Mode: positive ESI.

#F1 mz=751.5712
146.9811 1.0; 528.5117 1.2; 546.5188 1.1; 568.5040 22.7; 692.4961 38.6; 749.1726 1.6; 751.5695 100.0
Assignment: Composition C41H81N2NaO6P+; not identified further. Retention 358 s.

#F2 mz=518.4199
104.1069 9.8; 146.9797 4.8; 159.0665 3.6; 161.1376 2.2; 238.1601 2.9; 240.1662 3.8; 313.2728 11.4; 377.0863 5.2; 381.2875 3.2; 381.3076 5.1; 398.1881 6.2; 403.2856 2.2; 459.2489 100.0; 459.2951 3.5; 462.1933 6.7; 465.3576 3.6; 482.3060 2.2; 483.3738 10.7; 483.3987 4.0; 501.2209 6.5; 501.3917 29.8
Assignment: Ion formula probably C32H56NO4+. Retention 133 s.

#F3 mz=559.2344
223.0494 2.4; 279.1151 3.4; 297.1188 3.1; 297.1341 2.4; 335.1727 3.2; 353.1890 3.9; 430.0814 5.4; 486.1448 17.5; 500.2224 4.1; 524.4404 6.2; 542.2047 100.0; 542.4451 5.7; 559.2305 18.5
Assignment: Tentative formulas, best first: C30H35F3N2O3P+ (74% of fragment height). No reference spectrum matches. Retention 87 s.

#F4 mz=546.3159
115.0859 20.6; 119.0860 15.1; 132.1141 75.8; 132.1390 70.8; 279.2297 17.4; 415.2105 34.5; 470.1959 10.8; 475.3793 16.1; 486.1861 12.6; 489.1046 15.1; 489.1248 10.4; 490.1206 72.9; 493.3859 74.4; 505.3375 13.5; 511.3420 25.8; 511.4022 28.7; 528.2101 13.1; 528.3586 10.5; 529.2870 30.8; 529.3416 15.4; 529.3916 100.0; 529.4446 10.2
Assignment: Low-mass fragments fit 132.1390 C7H18NO+, 132.1141 C5H14N3O+, 119.0860 C9H11+. No confident formula. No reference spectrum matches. Retention 49 s.

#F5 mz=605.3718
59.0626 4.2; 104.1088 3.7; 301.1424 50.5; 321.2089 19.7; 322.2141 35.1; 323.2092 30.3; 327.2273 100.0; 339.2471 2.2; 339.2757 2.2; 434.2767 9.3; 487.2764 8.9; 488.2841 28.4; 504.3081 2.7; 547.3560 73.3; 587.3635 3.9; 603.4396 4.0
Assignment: Tentative formulas, best first: C32H53N4O5S+ (81% of fragment height). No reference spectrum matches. Retention 146 s.

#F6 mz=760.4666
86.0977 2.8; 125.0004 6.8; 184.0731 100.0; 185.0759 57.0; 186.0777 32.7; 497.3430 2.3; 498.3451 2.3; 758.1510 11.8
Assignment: Ion formula probably C41H72KNO7P+. Another ion of the same compound would help confirm this. Retention 376 s.

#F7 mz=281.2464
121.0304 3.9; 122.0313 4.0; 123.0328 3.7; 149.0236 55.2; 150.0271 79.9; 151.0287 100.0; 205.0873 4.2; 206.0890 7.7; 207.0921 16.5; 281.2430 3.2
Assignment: Ion formula probably C18H33O2+. Another ion of the same compound would help confirm this. Much of the strong signal is not assigned to this ion. Retention 186 s.

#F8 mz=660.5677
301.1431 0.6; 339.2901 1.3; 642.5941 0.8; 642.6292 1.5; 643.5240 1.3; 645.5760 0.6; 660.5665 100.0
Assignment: Composition C40H79KNO3+; not identified further. Another ion of the same compound would help confirm this. Retention 509 s.

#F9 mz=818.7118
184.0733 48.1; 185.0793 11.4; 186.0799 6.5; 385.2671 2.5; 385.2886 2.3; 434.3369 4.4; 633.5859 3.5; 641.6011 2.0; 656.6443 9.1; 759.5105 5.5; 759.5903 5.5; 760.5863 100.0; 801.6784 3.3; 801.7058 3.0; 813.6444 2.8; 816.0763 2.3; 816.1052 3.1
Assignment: Ion formula probably C46H97N3O6P+. Another ion of the same compound would help confirm this. Retention 476 s.

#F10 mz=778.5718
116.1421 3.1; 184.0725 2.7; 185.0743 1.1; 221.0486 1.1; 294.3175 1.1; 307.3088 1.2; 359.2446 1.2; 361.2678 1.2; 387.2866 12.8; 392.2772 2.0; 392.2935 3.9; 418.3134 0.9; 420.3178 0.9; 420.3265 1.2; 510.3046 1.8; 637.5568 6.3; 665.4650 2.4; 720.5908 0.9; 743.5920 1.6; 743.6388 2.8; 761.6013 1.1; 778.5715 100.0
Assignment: Composition C45H81NO7P+; not identified further. Retention 452 s.

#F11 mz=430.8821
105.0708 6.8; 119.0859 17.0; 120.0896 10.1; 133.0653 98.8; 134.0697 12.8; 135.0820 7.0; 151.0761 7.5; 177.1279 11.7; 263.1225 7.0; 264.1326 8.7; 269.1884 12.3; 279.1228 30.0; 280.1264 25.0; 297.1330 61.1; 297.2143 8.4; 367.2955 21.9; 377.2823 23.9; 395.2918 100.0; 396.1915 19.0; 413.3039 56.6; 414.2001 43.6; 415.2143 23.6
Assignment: Low-mass fragments fit 151.0761 C9H11O2+, 119.0859 C9H11+, 105.0708 C8H9+. No confident formula. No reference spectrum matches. Retention 44 s.

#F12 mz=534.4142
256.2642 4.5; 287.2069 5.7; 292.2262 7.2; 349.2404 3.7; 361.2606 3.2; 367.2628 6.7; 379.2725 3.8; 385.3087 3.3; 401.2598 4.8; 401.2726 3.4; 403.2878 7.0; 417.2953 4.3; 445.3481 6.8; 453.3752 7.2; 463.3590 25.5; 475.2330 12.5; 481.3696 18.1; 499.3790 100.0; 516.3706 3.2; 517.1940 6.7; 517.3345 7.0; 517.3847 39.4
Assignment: Ion formula probably C32H56NO5+. Retention 72 s.
Annotated peaks: 499.3790 C32H51O4+ (loss of H2O + NH3); 481.3696 C32H49O3+ (loss of 2 H2O + NH3); 463.3590 C32H47O2+ (loss of H9NO3); 453.3752 C31H49O2+ (loss of CH7NO3); 445.3481 C32H45O+ (loss of H11NO4); 292.2262 C18H30NO2+; 256.2642 C16H34NO+

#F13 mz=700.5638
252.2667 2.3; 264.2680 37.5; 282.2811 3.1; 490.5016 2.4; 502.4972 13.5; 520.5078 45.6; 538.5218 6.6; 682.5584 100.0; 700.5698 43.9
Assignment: Precursor loses H2O to 682.5584. Tentative formulas, best first: C47H74NO3+ (84% of fragment height). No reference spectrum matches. Retention 370 s.

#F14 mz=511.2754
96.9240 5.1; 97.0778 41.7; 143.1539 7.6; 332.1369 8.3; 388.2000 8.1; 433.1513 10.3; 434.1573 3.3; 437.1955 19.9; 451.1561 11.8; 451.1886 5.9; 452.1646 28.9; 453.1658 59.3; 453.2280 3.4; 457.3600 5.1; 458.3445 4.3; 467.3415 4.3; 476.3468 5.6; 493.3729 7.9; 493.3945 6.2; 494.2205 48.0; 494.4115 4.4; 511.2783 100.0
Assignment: Low-mass fragments fit 143.1539 C8H19N2+. No confident formula. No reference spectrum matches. Retention 46 s.

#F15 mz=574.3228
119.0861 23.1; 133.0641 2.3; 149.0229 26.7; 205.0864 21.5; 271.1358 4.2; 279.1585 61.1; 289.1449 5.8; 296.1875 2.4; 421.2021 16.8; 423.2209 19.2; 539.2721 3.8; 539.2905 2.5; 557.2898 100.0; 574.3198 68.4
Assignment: Low-mass fragments fit 119.0861 C9H11+. Tentative formulas, best first: C25H52NO11S+ (86% of fragment height). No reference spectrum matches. Retention 103 s.

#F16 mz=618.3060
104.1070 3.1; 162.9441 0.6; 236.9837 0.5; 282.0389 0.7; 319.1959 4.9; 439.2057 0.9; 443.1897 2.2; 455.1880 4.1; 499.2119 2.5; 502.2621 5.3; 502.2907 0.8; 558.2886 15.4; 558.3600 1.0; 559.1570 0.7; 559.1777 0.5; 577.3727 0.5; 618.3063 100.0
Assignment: Precursor loses C2H4O2 to 558.2886. Low-mass fragments fit 104.1070 C5H14NO+. Commonly read as 104.1070 (choline), though other structures fit. No confident formula. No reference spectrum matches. Retention 79 s.

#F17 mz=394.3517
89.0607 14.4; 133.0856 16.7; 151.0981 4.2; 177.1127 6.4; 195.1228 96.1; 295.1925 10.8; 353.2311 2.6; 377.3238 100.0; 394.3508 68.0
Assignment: C21H48NO5+; most likely C21H44O5 as [M+NH4]+. No structure assigned. Retention 135 s.
Annotated peaks: 394.3508 C21H48NO5+ (precursor); 195.1228 C8H19O5+ (loss of C13H29N)
Candidates for C21H44O5 [M+NH4]+, with the chance of each: 2-[2-[2-(2-tridecoxyethoxy)ethoxy]ethoxy]ethanol, CCCCCCCCCCCCCOCCOCCOCCOCCO (0.26); 2-[2-[2-[2-(11-methyldodecoxy)ethoxy]ethoxy]ethoxy]ethanol, CC(C)CCCCCCCCCCOCCOCCOCCOCCO (0.03); other (0.71)

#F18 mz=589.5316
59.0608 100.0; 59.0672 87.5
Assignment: Ion formula probably C37H69N2O3+. Another ion of the same compound would help confirm this. Retention 490 s.
Annotated peaks: 59.0608 C2H7N2+

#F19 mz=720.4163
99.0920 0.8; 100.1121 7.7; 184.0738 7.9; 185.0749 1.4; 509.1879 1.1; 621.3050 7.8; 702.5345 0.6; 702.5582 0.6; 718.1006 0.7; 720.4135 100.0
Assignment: Low-mass fragments fit 100.1121 C6H14N+, 99.0920 C5H11N2+. No confident formula. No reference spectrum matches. Retention 282 s.

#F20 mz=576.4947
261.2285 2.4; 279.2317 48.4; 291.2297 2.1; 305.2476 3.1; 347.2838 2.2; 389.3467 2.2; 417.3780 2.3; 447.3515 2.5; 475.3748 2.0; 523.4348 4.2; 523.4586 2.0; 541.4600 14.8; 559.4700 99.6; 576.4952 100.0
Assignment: Precursor loses NH3 to 559.4700, H2O + NH3 to 541.4600. Tentative formulas, best first: C36H66NO4+ (64% of fragment height); C31H66N3O6+ (66% of fragment height). The first would be C36H62O4 as [M+NH4]+. Under C36H66NO4+: assigned ions: 559.4700 C36H63O4+, 541.4600 C36H61O3+, 279.2317 C18H31O2+. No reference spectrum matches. Retention 226 s.

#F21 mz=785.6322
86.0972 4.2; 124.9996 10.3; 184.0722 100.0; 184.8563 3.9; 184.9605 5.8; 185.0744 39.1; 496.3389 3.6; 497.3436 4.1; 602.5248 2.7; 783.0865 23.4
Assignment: Ion formula probably C45H88N2O6P+. The selected precursor is its M+2 isotope peak. Retention 384 s.

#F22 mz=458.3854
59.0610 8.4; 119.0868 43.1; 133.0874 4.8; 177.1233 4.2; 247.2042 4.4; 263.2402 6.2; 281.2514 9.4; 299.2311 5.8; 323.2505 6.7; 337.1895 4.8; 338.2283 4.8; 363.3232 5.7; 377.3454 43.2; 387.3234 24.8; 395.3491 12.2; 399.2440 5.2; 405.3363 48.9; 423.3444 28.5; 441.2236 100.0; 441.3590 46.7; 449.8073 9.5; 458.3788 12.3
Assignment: Precursor loses NH3 to 441.3590. Low-mass fragments fit 59.0610 C2H7N2+. No confident formula. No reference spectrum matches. Retention 67 s.

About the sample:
Organism or sample type: Homo sapiens
Method: reversed-phase LC-MS QTOF positive mode
Neuropathy: Neuropathy
Clinical group: Diabetic
Material: plasma
Dataset: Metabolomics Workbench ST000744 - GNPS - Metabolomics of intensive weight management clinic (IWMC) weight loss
